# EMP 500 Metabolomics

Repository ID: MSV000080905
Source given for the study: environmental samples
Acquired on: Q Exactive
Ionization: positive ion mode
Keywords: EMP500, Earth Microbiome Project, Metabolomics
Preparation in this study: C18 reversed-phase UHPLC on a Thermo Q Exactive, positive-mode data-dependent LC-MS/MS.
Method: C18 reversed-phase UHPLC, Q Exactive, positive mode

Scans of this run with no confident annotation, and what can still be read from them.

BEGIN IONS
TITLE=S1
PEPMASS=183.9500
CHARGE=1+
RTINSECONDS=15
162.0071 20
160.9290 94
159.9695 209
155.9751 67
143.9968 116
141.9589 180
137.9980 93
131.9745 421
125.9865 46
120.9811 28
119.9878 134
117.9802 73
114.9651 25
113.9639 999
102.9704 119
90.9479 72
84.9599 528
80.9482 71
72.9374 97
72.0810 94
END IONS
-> Reads as inorganic or metal-containing ion.

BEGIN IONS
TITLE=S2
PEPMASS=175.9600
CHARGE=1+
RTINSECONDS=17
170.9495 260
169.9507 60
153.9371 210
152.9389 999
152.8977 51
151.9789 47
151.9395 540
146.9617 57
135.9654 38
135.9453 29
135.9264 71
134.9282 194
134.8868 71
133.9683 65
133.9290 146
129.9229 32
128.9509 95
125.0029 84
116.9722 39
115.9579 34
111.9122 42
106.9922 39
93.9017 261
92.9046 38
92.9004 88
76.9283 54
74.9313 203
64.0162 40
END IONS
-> Reads as inorganic or metal-containing ion.

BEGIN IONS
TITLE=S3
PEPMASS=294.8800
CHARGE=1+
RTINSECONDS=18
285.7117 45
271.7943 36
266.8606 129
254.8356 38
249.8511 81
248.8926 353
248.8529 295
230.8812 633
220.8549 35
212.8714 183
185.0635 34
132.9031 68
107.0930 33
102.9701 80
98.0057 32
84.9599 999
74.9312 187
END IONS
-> Reads as inorganic or metal-containing ion.

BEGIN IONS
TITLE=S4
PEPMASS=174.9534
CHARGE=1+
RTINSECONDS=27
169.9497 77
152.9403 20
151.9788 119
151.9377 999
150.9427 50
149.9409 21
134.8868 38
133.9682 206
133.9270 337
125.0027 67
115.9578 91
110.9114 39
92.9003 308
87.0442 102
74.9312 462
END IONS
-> Reads as inorganic or metal-containing ion.

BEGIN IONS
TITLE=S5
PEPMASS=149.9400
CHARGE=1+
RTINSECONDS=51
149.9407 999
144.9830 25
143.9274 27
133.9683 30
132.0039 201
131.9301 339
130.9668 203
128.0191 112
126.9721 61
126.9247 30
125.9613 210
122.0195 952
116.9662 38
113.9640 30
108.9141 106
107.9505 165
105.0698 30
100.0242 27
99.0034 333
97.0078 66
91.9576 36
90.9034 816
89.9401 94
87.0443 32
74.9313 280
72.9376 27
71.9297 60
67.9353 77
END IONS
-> Reads as inorganic or metal-containing ion.

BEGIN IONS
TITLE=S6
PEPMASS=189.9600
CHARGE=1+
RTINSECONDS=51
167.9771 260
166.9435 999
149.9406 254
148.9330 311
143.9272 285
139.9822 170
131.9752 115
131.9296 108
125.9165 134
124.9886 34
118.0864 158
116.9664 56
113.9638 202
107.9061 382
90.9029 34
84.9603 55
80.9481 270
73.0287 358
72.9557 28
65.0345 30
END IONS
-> Reads as inorganic or metal-containing ion.

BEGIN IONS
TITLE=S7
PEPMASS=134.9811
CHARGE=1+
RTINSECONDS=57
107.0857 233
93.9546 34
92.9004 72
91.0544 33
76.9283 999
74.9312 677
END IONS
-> Reads as inorganic or metal-containing ion.

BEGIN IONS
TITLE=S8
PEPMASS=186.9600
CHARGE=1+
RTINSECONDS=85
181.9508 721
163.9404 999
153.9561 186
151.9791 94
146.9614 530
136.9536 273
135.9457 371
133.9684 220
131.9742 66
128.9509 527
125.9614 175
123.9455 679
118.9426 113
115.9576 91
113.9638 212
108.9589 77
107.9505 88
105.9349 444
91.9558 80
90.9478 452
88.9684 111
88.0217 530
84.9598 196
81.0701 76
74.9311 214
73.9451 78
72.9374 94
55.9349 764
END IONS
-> Reads as inorganic or metal-containing ion.

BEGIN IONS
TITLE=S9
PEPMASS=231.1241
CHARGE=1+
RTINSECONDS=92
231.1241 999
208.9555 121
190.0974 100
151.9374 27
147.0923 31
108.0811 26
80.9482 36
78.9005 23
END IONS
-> Ion formula probably C11H19O5+. A better scan would help confirm this.

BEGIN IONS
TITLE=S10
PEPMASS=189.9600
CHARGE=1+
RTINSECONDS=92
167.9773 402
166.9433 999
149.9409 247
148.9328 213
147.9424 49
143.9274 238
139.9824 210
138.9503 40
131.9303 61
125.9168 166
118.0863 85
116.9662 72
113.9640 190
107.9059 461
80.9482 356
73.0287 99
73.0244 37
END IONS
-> Reads as inorganic or metal-containing ion.

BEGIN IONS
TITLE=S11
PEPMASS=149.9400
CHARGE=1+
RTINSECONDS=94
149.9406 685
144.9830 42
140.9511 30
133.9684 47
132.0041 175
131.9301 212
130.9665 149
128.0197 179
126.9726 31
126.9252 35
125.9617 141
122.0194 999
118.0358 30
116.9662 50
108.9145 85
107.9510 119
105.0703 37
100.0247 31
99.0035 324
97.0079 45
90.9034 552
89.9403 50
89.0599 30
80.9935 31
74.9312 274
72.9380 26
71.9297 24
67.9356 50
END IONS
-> Reads as inorganic or metal-containing ion.

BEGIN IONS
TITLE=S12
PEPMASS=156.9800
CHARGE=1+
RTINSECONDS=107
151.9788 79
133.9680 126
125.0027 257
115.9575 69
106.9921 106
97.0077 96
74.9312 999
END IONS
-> Reads as inorganic or metal-containing ion.

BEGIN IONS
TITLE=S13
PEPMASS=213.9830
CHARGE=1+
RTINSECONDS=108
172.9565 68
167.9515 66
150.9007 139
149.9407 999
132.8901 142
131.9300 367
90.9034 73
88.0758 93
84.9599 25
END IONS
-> Reads as inorganic or metal-containing ion.

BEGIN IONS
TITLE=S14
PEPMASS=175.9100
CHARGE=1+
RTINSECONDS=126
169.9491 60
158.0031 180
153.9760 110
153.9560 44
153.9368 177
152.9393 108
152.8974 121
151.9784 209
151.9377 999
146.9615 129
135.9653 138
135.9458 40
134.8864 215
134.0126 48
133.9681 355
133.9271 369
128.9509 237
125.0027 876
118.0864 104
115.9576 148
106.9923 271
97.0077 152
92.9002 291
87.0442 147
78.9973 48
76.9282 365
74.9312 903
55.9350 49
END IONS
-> Reads as inorganic or metal-containing ion.

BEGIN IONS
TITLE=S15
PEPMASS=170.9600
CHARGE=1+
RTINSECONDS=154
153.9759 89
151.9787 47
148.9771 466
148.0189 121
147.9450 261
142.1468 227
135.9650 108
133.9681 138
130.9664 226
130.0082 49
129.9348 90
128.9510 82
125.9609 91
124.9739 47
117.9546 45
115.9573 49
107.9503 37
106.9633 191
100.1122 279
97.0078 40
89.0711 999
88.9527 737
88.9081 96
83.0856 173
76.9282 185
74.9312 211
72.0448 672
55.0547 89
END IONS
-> Reads as inorganic or metal-containing ion.

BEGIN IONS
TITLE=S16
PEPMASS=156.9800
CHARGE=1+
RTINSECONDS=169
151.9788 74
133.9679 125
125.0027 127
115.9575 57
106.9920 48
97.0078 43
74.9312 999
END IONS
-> Reads as inorganic or metal-containing ion.

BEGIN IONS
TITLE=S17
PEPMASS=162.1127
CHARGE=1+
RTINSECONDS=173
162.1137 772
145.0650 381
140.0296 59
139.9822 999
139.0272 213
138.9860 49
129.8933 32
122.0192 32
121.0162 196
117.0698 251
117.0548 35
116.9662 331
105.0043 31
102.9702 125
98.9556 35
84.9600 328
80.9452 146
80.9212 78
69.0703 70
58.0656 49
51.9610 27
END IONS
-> Ion formula C7H16NO3+; adduct and structure open. A better scan would help confirm this. Much of the strong signal is not assigned to this ion.

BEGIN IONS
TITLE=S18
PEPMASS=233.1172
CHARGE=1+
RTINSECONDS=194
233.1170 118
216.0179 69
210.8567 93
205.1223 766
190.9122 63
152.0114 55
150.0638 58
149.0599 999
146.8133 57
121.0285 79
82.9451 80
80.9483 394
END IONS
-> Ion formula probably C14H17O3+. The call may need more than this one scan.
Chance of each structure for C14H18O4 [M+H-H2O]+: 0.34 5-(4-ethoxyphenyl)-3-methyl-5-oxopentanoic acid, CCOc1ccc(C(=O)CC(C)CC(=O)O)cc1; 0.66 something else
Peaks: 121.0285: C7H5O2+; 149.0599: C9H9O2+ loss of C5H8O; 205.1223: C13H17O2+ loss of CO; 233.1170: precursor

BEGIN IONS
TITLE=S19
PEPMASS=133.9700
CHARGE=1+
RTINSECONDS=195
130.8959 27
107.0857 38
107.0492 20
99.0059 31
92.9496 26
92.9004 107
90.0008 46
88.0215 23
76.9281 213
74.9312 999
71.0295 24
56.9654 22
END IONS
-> Reads as inorganic or metal-containing ion.
